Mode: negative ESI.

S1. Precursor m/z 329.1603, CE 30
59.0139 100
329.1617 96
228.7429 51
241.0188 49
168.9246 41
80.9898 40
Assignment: Ion formula probably C16H25O7-. This scan alone may not settle the call. The spectrum may be mixed. tR 20.9 min.

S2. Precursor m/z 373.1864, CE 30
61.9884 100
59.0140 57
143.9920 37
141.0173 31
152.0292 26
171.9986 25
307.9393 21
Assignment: Ion formula probably C18H29O8-. This scan alone may not settle the call. Some main peaks are unassigned, so the spectrum may be mixed. The spectrum may be mixed. tR 20.9 min.

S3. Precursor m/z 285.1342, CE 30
59.0138 100 C2H3O2-
121.0298 52 C7H5O2-
59.0293 19
139.9437 18
140.8830 16
Assignment: Ion formula probably C14H21O6-. Estimated probability 0.90. The spectrum may be mixed. tR 20.9 min.

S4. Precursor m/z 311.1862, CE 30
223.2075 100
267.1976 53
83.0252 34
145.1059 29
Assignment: Likely formula C17H28O5 ([M-H]-, ion C17H27O5-). The spectrum may be mixed. tR 20.9 min.

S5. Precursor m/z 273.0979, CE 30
59.0139 100 C2H3O2-
213.0768 97 C10H13O5-
273.0995 73 precursor
140.8733 47
269.8889 45
99.1381 42
Assignment: Ion formula probably C12H17O7-. Estimated probability 0.73. The spectrum may be mixed. tR 20.9 min.

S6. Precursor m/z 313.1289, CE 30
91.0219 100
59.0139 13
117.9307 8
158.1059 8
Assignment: Ion formula probably C15H21O7-. This ion alone may not settle the call. Some main peaks are unassigned, so the spectrum may be mixed. The spectrum may be mixed. tR 20.9 min.

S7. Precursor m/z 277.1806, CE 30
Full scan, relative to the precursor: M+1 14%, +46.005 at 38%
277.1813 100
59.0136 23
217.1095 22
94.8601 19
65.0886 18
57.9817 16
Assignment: Ion formula probably C17H25O3-. tR 20.9 min.

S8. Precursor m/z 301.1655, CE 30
121.0293 100 C7H5O2-
59.0138 34 C2H3O2-
301.1688 15 precursor
68.9557 12
123.9080 11
168.9682 11
Assignment: Ion formula probably C15H25O6-. Estimated probability 0.85. The spectrum may be mixed. tR 20.9 min.

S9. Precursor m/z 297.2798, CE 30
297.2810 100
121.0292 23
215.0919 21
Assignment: Ion formula probably C19H37O2-. The spectrum may be mixed. tR 20.9 min.

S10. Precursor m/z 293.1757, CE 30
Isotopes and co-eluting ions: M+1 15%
193.1597 100 C13H21O-
249.1850 39 C16H25O2-
293.1766 31 precursor
192.1158 12 C12H16O2-•
68.9898 7
220.9232 7
128.9380 7
Assignment: Likely formula C17H26O4 ([M-H]-, ion C17H25O4-). Estimated probability 0.81. tR 20.9 min.

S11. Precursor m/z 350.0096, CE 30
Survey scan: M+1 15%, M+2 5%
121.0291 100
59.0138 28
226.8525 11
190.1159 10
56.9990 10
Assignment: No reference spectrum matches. No formula scored well. tR 21.0 min.

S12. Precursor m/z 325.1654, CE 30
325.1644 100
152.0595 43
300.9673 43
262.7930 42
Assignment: Ion formula probably C17H25O6-. This scan alone may not settle the call. The spectrum may be mixed. tR 21.0 min.

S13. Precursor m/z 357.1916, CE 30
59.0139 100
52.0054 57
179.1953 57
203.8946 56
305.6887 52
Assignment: Ion formula probably C18H29O7-. This scan alone may not settle the call. Some main peaks are unassigned, so the spectrum may be mixed. The spectrum may be mixed. tR 21.0 min.

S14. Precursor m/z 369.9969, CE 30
59.0138 100 C2H3O2-
141.0176 29
191.0632 23
277.1182 22
99.0087 21
Assignment: [M-H]- of C13H7F6NO3S; a weak lead is Batabulin, COc1ccc(NS(=O)(=O)c2c(F)c(F)c(F)c(F)c2F)cc1F or something close to it. This scan alone may not settle the call. Estimated probability 0.53. The spectrum may be mixed. tR 21.0 min.
Chance of each structure for C13H7F6NO3S [M-H]-: Batabulin, COc1ccc(NS(=O)(=O)c2c(F)c(F)c(F)c(F)c2F)cc1F: 0.26; other: 0.74

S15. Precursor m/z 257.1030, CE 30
87.0092 100 C3H3O3-
206.8045 96
190.1815 83
57.0347 81 C3H5O-
Assignment: Ion formula probably C12H17O6-. Estimated probability 0.85. The spectrum may be mixed. tR 21.0 min.

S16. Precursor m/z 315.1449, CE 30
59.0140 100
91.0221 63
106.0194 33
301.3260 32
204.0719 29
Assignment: Ion formula probably C15H23O7-. This scan alone may not settle the call. Some main peaks are unassigned, so the spectrum may be mixed. The spectrum may be mixed. tR 21.0 min.

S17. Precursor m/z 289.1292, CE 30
59.0138 100 C2H3O2-
228.9754 14
60.0170 12
204.9750 7
229.9810 4
203.9734 4
186.9636 3
95.1313 2
Assignment: Ion formula probably C13H21O7-. This ion alone may not settle the call. Estimated probability 0.87. The spectrum may be mixed. tR 21.0 min.

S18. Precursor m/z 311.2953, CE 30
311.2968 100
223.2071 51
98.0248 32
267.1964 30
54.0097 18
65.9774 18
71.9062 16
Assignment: Likely formula C20H40O2 ([M-H]-, ion C20H39O2-). The spectrum may be mixed. tR 21.0 min.

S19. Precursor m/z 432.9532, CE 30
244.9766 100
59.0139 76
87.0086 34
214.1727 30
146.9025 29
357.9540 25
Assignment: Likely inorganic or metal-containing ion. This scan alone may not settle the call. Estimated probability 0.78. The spectrum may be mixed. tR 21.0 min.

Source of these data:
Species: Caenorhabditis elegans
Acquired on: Thermo Orbitrap ID-X Tribrid
Medium: NGM plates with OP50, 51 mM NaCl
Material: whole worms (day 1 adults)
Time: day 1 adult
Genotype: osm-8(dr170) mutant
Method: negative mode lipidomics, C18
Sample metadata: sample source: C.Elegans tissue
Dataset: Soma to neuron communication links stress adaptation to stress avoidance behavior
